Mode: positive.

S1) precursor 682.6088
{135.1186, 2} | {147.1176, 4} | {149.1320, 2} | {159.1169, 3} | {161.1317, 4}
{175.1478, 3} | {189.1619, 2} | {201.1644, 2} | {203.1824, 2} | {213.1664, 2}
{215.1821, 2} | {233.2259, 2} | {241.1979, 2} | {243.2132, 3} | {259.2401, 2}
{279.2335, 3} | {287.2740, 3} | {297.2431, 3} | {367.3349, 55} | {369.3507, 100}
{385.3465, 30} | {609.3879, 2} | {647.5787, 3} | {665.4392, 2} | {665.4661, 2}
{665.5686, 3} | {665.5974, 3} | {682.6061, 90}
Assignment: Candidate ion formulas, none certain: C45H80NO3+, score 0.77. If C45H80NO3+: main product ions: 385.3465 C27H45O+, 369.3507 C27H45+, 367.3349 C27H43+, 161.1317 C12H17+. RT = 9.9 min

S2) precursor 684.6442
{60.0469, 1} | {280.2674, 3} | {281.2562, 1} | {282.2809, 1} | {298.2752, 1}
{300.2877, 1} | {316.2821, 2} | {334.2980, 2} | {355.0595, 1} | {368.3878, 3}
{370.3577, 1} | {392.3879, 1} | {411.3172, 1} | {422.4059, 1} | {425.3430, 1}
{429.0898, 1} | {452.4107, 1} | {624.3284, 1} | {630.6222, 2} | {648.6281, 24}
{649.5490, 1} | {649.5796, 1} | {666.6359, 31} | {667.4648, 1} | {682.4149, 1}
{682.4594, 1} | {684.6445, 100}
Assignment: Precursor loses H2O to 666.6359, 2 H2O to 648.6281. RT = 8.5 min

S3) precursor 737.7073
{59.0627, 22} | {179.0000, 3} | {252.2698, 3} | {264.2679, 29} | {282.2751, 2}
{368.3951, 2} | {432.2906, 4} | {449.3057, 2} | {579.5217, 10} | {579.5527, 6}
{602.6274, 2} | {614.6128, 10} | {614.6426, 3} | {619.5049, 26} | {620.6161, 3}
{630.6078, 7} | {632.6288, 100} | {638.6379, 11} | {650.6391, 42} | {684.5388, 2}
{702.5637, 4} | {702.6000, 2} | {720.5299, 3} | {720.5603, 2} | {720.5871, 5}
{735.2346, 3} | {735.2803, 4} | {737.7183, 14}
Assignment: Candidate ion formulas, none certain: C46H93N2O4+, score 0.12. RT = 9.0 min

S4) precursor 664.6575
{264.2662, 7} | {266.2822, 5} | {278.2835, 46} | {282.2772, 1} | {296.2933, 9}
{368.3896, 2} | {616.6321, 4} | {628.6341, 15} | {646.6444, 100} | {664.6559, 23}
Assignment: Ion formula probably C43H86NO3+. Another ion of the same compound would help confirm this. RT = 9.1 min

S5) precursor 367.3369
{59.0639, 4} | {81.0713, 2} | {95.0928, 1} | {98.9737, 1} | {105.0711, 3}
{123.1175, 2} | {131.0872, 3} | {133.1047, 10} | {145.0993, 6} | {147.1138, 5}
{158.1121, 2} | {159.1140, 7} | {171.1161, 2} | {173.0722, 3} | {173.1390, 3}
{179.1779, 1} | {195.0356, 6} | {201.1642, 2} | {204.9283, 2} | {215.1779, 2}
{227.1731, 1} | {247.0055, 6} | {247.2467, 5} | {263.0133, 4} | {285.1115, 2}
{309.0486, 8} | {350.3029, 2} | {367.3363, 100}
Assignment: Small ions: 123.1175 C9H15+, 105.0711 C8H9+. RT = 9.6 min

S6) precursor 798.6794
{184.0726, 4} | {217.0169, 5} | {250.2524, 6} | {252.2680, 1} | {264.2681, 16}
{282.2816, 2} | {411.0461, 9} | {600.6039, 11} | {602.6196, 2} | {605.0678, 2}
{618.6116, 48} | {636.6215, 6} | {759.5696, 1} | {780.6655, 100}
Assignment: The ion is C47H92NO8+. RT = 8.3 min

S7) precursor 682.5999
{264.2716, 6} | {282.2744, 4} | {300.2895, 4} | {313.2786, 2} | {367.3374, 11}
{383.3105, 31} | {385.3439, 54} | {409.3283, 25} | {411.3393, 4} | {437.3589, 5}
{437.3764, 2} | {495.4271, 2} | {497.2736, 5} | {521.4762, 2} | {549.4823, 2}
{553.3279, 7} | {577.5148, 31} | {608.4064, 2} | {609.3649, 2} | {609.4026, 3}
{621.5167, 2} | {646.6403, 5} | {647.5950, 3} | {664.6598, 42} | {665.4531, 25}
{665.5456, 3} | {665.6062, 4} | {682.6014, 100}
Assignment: Ion formula probably C41H80NO6+. This scan alone may not settle the call. RT = 9.0 min

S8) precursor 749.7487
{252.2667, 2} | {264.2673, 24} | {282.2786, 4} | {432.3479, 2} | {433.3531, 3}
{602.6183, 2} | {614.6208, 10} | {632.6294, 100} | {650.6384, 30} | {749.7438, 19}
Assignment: Candidate ion formulas, none certain: C53H97O+, score 0.39. RT = 9.0 min

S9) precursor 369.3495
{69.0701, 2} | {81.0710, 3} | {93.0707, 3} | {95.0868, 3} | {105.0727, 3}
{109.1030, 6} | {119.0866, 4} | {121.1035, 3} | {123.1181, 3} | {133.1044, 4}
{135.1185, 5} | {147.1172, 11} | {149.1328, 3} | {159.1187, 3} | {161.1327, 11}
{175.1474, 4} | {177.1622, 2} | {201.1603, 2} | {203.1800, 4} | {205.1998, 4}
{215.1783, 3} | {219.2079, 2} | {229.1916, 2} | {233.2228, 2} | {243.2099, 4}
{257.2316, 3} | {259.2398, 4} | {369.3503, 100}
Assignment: The ion is C27H45+. RT = 10.4 min

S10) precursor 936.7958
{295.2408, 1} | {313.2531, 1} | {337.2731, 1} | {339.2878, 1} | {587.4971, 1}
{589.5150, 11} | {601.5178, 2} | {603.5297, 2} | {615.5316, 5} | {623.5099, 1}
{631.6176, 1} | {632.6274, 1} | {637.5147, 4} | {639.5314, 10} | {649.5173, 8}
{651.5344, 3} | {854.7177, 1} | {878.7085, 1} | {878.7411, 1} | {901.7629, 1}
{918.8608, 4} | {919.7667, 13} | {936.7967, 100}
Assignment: The ion is C60H106NO6+. RT = 10.4 min

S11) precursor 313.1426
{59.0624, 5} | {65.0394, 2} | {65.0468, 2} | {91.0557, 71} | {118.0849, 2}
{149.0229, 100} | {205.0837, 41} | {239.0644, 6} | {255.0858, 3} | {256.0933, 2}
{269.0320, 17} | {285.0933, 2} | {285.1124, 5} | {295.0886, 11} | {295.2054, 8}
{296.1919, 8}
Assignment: The ion is C19H21O4+. This scan alone may not settle the call. RT = 9.9 min

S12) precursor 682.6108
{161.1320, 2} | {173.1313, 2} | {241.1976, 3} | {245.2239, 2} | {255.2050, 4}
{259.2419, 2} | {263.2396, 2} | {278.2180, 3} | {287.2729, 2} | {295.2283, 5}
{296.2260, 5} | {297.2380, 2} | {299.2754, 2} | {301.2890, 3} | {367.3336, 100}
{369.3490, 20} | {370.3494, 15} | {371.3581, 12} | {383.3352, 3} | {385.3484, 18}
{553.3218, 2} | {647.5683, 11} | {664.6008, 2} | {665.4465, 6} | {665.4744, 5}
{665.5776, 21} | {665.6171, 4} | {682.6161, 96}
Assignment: The ion is C45H80NO3+. This scan alone may not settle the call. RT = 9.6 min

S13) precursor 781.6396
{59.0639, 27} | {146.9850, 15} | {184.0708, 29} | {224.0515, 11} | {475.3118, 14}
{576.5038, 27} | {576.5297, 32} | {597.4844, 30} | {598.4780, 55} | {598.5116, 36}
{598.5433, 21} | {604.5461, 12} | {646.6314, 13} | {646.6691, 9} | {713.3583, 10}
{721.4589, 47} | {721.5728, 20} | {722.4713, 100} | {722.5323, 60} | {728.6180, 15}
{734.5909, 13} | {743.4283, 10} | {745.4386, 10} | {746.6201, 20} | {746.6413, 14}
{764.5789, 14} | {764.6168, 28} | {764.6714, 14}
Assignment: Precursor loses NH3 to 764.6168. RT = 9.1 min

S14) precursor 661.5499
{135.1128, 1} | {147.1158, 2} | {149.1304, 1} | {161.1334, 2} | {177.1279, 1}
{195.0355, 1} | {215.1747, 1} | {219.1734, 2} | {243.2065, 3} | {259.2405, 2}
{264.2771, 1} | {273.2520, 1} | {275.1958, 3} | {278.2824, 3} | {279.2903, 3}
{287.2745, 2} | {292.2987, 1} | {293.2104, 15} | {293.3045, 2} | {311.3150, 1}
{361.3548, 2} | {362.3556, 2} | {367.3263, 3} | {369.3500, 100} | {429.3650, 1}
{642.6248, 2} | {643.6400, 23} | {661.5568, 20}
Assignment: Candidate ion formulas, none certain: C40H73N2O5+, score 0.19. RT = 9.3 min

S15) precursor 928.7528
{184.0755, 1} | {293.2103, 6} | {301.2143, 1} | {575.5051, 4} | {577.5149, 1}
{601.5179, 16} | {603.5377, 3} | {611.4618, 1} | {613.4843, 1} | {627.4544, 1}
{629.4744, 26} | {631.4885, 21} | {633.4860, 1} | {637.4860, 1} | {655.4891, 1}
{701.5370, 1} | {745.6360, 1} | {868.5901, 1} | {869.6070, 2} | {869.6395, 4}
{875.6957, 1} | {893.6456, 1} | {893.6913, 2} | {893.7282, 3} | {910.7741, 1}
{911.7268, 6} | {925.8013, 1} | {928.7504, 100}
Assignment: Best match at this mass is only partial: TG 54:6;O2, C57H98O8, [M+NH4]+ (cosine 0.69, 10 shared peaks). RT = 8.9 min

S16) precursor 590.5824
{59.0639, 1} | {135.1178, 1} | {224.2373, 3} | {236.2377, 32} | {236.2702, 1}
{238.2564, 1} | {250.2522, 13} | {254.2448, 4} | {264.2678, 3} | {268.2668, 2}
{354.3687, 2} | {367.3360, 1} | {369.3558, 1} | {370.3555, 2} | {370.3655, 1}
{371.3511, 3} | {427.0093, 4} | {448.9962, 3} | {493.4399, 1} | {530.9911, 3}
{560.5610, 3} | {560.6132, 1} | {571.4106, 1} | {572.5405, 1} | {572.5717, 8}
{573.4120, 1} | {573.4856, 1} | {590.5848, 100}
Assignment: Ion formula probably C39H76NO2+. Another ion of the same compound would help confirm this. RT = 8.3 min.
Annotated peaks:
  224.2373: C15H30N+
  236.2377: C16H30N+
  250.2522: C17H32N+
  264.2678: C18H34N+
  590.5848: C39H76NO2+ precursor

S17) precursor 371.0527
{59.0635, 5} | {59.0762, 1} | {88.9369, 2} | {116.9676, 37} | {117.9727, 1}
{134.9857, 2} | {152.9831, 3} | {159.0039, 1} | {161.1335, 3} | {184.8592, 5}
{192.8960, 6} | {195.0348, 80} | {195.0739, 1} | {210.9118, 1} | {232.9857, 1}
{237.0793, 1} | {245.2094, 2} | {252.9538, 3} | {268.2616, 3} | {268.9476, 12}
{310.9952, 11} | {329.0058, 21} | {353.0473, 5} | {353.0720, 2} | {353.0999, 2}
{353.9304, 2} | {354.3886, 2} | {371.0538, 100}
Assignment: Reads as metal adduct ion. RT = 9.7 min

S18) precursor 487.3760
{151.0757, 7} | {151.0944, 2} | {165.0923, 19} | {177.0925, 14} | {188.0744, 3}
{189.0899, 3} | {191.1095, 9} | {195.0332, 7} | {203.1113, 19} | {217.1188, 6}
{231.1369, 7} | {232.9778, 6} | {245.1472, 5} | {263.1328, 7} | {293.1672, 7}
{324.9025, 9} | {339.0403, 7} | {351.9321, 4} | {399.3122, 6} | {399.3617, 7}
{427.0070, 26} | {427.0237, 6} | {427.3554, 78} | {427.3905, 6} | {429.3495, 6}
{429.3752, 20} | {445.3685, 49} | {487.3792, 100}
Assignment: Ion formula probably C31H51O4+. RT = 9.8 min.
Annotated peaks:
  151.0757: C9H11O2+
  165.0923: C10H13O2+
  177.0925: C11H13O2+
  231.1369: C15H19O2+
  399.3617: C28H47O+ (loss of C3H4O3)
  427.3554: C29H47O2+ (loss of C2H4O2)
  429.3752: C29H49O2+ (loss of C2H2O2)
  445.3685: C29H49O3+ (loss of C2H2O)
  487.3792: C31H51O4+ precursor

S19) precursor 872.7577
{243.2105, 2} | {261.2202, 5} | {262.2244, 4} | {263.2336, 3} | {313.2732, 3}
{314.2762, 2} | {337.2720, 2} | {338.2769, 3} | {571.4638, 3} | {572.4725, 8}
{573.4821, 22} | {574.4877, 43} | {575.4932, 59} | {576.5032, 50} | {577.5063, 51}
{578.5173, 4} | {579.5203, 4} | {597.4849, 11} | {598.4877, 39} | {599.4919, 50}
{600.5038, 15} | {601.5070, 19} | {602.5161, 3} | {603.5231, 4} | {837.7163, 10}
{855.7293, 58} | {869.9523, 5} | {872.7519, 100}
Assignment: The ion is C55H100NO6+. Likely class: Glycerolipids. What was isolated is the M+2 isotope of that ion. RT = 10.1 min

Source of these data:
Source: Homo sapiens
Study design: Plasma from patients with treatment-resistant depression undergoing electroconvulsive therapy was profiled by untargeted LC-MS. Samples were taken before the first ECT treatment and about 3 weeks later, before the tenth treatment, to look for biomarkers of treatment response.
Run details: treatment: electroconvulsive therapy; clinical group: treatment-resistant depression; material: blood plasma; method: QTOF positive mode; time: baseline before first ECT
Project: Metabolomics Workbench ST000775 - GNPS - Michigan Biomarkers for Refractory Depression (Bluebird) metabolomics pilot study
